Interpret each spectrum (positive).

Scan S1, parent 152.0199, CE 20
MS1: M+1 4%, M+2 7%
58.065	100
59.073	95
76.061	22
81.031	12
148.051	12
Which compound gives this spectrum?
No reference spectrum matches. Candidate ion formulas, none certain: C4H10NOS2+ (score 0.12, explains 63%). RT = 1.2 min

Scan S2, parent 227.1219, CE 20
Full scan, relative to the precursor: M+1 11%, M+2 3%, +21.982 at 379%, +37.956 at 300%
42.033	2
43.029	5
44.049	100	C2H6N+ loss of C6H9N5O2
45.052	3
114.065	29	C4H8N3O+ loss of C4H7N3O
What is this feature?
Ion formula probably C8H15N6O2+. Confidence 0.86. RT = 1.2 min.
Possible structures for C4H7N3O [2M+H]+ (probability): 0.30 Creatinine, CN1CC(=O)NC1=N; 0.70 not listed

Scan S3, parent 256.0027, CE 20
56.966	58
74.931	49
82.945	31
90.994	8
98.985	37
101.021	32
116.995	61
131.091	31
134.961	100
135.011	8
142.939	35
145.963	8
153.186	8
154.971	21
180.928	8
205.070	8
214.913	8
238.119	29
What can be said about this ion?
Likely inorganic or metal-containing ion. Confidence 0.65. RT = 1.2 min

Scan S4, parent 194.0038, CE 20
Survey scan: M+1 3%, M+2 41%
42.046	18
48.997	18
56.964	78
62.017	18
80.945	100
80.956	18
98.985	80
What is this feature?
Likely inorganic or metal-containing ion. Confidence 0.65. RT = 1.2 min

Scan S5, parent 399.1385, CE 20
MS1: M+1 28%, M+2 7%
40.961	8
56.049	78	C3H6N+
61.009	19	C2H5S+
63.008	15	CH3O3+
73.027	33
74.061	14	C3H8NO+
95.057	14
102.053	14	C4H8NO2+
110.069	25	C5H8N3+
134.070	12	C7H8N3+
136.047	13
136.060	51
152.020	49
153.023	22
154.071	13
164.922	30
169.984	13
170.030	15
172.009	16
174.897	22
178.912	10
180.902	11
198.868	10
207.049	15
225.093	25
249.090	15
250.090	100
250.954	12
251.090	32
268.145	9	C13H22N3OS+ loss of C2HN3O4
284.003	16
285.070	19	C12H9N6O3+ loss of C3H14O2S
285.116	14
286.099	19
298.093	26
362.917	14
Annotation?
Ion formula probably C15H23N6O5S+. Class: 5'-deoxyribonucleosides. A better scan would help confirm this. Confidence 0.88. RT = 1.2 min

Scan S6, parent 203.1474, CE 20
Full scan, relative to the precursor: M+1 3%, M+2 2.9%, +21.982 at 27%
42.033	4	C2H4N+ loss of C6H15N3O2
43.055	14	C3H7+ loss of C5H12N4O2
44.049	26	C2H6N+ loss of C6H13N3O2
46.064	100	C2H8N+ loss of C6H11N3O2
57.041	15
70.064	98	C4H8N+ loss of C4H11N3O2
71.066	15
72.062	14
83.894	3
106.851	3
115.085	11	C5H11N2O+ loss of C3H8N2O
121.007	3
125.978	3
158.005	3
158.128	10	C7H16N3O+ loss of CH3NO
203.149	15	C8H19N4O2+ (precursor)
Annotation?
C8H19N4O2+; most likely C8H18N4O2 as [M+H]+. No structure assigned. Class: Carboxylic acids and derivatives. A better scan would help confirm this. Confidence 0.90. RT = 1.2 min.
Possible structures for C8H18N4O2 [M+H]+ (probability): 0.07 CN(C)NC=NC(CCCN)C(=O)O; 0.05 N,N-dimethylarginine, [H]N=C(NCCCC(N)C(=O)O)N(C)C; 0.88 not listed

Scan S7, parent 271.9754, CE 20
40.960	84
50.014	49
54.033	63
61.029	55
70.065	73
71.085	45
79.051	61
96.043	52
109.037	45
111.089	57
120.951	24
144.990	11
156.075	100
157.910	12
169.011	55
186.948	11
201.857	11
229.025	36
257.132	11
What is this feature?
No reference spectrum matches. No formula scored well. Fragments with one fitting formula: 71.085 C5H11+, 70.065 C4H8N+, 61.029 C2H5O2+, 54.033 C3H4N+. RT = 1.2 min

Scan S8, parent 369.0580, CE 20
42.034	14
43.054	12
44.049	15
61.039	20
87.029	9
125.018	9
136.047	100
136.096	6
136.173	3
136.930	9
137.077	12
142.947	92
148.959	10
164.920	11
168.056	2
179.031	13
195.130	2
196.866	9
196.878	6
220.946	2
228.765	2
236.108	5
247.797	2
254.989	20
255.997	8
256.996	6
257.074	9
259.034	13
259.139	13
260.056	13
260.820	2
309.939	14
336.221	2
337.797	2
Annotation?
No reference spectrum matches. No formula scored well. Fragments with one fitting formula: 136.096 C5H14NO3+, 44.049 C2H6N+, 43.054 C3H7+, 42.034 C2H4N+. RT = 1.2 min

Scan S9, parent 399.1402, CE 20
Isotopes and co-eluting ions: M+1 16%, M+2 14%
41.038	38	C3H5+
44.050	36	C2H6N+
44.056	35
56.050	100	C3H6N+
71.085	48	C5H11+
111.985	27	C4H2NOS+
114.067	22
130.047	21
136.045	32
136.060	84
152.021	70
153.023	22
154.057	28
155.955	22
164.927	27
174.891	23
174.901	36
180.901	27
196.865	33
198.859	23
204.088	32
222.988	21
225.131	27
245.049	26
247.109	24
249.090	24
250.090	90
251.088	50
269.091	32	C7H17N4O5S+ loss of C8H6N2
270.064	24	C9H12N5O3S+ loss of C6H11NO2
278.090	34	C8H16N5O4S+ loss of C7H7NO
282.848	34
285.066	26
286.099	47
288.070	28	C12H10N5O4+ loss of C3H13NOS
288.099	27
Annotation?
Ion formula probably C15H23N6O5S+. Class: 5'-deoxyribonucleosides. A better scan would help confirm this. Confidence 0.88. RT = 1.2 min

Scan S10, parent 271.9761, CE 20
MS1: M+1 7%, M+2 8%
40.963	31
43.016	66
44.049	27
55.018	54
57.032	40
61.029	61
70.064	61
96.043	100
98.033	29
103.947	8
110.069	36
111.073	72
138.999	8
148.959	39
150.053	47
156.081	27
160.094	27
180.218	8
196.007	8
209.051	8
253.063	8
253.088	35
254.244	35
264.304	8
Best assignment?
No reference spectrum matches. No formula scored well. Fragments with one fitting formula: 70.064 C4H8N+, 61.029 C2H5O2+, 57.032 C3H5O+, 55.018 C3H3O+, 44.049 C2H6N+, 43.016 C2H3O+. RT = 1.2 min

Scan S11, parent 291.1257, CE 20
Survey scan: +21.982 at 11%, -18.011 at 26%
42.034	39	C2H4N+
43.017	41	C2H3O+
43.053	36	C3H7+
44.048	100	C2H6N+
58.065	39	C3H8N+
59.933	7
60.056	34
70.066	89	C4H8N+
116.069	25	C5H10NO2+ loss of C5H9N3O4
126.011	7
134.041	33
158.090	79	C6H12N3O2+ loss of C4H7NO4
158.921	29
172.011	40
175.117	44	C6H15N4O2+ loss of C4H4O4
176.073	29
178.007	35	C3H4N3O6+ loss of C7H15N
186.083	42
193.831	7
196.067	36
213.951	7
214.073	35
245.140	27
265.778	7
273.115	46	C10H17N4O5+ loss of H2O
291.125	41
What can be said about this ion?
[M+H]+ of C10H18N4O6; a weak lead is Argininosuccinic acid, N=C(NCCCC(N)C(=O)O)NC(CC(=O)O)C(=O)O or something close to it. Class: Carboxylic acids and derivatives. A better scan would help confirm this. Confidence 0.57. RT = 1.2 min.
Possible structures for C10H18N4O6 [M+H]+ (probability): 0.50 Argininosuccinic acid, N=C(NCCCC(N)C(=O)O)NC(CC(=O)O)C(=O)O; 0.50 not listed

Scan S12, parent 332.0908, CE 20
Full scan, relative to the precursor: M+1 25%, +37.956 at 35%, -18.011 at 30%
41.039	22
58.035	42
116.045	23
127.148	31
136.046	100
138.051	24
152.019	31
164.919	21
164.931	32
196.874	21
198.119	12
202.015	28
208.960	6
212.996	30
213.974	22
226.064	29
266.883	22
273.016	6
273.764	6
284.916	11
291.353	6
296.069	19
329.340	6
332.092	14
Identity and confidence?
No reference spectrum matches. No formula scored well. Neutral losses: 2 H2O to 296.069. Fragments with one fitting formula: 127.148 C9H19+, 41.039 C3H5+. RT = 1.2 min

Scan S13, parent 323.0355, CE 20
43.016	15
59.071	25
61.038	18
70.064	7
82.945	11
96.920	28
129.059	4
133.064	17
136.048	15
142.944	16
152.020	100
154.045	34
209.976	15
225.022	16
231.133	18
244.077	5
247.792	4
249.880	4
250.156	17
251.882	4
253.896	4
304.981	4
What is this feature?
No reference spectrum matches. No formula scored well. Fragments with one fitting formula: 70.064 C4H8N+, 43.016 C2H3O+. RT = 1.2 min

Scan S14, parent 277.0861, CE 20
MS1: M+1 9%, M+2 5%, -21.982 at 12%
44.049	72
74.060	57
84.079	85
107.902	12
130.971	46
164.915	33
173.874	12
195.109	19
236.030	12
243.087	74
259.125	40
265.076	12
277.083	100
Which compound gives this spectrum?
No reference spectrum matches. No formula scored well. Fragments with one fitting formula: 84.079 C5H10N+, 74.060 C3H8NO+, 44.049 C2H6N+. RT = 1.2 min

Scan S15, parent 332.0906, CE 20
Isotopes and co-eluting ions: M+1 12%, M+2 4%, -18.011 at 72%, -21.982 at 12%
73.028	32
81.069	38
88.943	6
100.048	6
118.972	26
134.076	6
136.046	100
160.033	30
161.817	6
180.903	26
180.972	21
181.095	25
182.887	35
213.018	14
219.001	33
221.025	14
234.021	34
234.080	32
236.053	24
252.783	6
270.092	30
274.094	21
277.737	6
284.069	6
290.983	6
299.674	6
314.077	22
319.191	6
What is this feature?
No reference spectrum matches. No formula scored well. Fragments with one fitting formula: 100.048 C3H6N3O+, 73.028 C3H5O2+. RT = 1.2 min

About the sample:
Organism or sample type: Homo sapiens
MS platform: Bruker TIMS tof MS
This injection: extract: FASP filtrate; material: urine; sample source: Urine; chromatography: Reversed phase; Bruker Intensity Solo 1.8 C18-2 (2.1 × 100 mm 1.8 μm 90 Å); factor: Metabolite peak Area
Study: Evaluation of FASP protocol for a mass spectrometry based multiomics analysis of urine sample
